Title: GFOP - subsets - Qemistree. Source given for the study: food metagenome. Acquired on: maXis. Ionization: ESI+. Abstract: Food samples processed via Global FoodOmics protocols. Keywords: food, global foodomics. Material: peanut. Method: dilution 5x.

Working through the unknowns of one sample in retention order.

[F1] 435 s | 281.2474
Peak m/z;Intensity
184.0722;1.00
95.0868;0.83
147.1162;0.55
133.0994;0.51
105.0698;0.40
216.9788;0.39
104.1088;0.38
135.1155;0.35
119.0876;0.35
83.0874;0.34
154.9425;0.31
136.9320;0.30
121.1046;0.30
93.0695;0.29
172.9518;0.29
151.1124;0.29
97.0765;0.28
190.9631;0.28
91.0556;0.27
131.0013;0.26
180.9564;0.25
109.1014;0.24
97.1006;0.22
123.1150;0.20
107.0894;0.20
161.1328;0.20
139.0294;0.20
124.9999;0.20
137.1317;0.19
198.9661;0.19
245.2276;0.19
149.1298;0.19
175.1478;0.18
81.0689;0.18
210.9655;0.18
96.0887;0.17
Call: Precursor loses 2 H2O to 245.2276. By mass alone: 151.1124 C10H15O+, 109.1014 C8H13+, 97.1006 C7H13+, 93.0695 C7H9+.

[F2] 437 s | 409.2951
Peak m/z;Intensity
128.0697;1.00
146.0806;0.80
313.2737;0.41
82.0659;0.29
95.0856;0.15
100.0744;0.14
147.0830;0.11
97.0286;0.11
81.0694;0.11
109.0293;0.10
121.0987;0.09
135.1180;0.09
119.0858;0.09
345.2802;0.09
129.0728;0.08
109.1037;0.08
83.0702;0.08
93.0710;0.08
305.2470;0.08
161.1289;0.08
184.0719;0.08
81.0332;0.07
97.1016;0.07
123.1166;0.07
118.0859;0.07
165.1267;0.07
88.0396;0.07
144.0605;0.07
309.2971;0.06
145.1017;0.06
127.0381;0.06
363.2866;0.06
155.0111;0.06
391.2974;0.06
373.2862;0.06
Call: Ion formula probably C24H41O5+. This ion alone may not settle the call.

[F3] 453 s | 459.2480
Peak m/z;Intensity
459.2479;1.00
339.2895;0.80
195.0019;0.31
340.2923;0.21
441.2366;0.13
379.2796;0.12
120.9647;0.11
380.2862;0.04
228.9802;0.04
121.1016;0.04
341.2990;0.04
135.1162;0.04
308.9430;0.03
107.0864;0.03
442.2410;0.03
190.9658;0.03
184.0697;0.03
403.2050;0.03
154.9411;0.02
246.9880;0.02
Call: Composition C21H41NaO7P+; not identified further.

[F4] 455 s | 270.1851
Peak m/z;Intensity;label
214.1591;1.00;C15H20N+
172.1121;0.32;C12H14N+
186.1258;0.18;
144.0766;0.17;
184.1113;0.15;C13H14N+
215.1613;0.12;
173.1146;0.10;
212.1393;0.06;
168.0805;0.06;C12H10N+
156.0808;0.05;C11H10N+
Call: Ion C18H24NO+, likely [M+H]+ of C18H23NO; structure open.

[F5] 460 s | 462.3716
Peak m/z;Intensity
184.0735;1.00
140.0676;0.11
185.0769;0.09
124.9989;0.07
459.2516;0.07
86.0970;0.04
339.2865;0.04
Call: Ranked ion formulas (unconfirmed): C25H53NO4P+, score 0.21.

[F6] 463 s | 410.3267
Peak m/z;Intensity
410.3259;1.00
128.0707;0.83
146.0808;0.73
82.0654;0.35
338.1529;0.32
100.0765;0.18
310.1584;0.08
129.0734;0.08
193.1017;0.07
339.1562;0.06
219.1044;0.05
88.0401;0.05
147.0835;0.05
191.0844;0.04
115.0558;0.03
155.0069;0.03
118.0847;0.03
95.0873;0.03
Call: Ranked ion formulas (unconfirmed): C24H44NO4+, score 0.82. The first would be C24H43NO4 as [M+H]+. If C24H44NO4+: peaks explained: 193.1017 C15H13+, 146.0808 C6H12NO3+, 128.0707 C6H10NO2+, 100.0765 C5H10NO+, 88.0401 C3H6NO2+, 82.0654 C5H8N+.

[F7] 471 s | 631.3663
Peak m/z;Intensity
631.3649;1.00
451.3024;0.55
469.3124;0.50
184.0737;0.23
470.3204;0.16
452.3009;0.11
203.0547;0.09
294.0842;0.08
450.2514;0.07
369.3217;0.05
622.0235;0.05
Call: Precursor loses C6H10O5 to 469.3124, C6H12O6 to 451.3024.

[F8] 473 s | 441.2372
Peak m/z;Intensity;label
441.2378;1.00;precursor
176.9931;0.37;C3H7NaO5P+
184.0730;0.06;
340.2982;0.05;
283.2644;0.04;C18H35O2+
155.0088;0.03;
Call: Tentatively CPA(18:1(9Z)/0:0), CCCCCCCCC=CCCCCCCCC(=O)OCC1COP(=O)(O)O1 or a related isomer (C21H39O6P, [M+Na]+). Likely class: Glycerophospholipids.
Ranked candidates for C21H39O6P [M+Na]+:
  CPA(18:1(9Z)/0:0), CCCCCCCCC=CCCCCCCCC(=O)OCC1COP(=O)(O)O1: 69%
  other: 31%
